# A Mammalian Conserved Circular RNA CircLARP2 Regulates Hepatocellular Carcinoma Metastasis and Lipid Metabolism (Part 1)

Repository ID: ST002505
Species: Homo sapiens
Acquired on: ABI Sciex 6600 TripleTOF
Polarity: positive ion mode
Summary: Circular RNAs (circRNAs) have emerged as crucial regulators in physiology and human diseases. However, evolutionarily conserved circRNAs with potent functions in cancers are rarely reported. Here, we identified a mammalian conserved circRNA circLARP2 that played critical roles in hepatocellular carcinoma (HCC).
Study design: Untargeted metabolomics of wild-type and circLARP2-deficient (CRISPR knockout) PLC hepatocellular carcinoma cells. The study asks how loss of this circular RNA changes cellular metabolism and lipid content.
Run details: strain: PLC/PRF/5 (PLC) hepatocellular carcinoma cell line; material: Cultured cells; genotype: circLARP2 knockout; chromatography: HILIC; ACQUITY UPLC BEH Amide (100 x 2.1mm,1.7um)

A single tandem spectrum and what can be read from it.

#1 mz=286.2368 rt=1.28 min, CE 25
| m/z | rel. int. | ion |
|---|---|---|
| 100.0756 | 4 |  |
| 141.1268 | 6 | C9H17O+ |
| 155.1424 | 6 | C10H19O+ |
| 212.2372 | 10 | C14H30N+ (C2H2O3 lost) |
| 230.2472 | 100 | C14H32NO+ (C2O2 lost) |
| 251.2000 | 41 | C16H27O2+ (H2O + NH3 lost) |
| 268.2633 | 15 |  |
| 269.2108 | 29 | C16H29O3+ (NH3 lost) |
Call: Ion formula probably C16H32NO3+. (p = 0.73) The spectrum may be mixed.
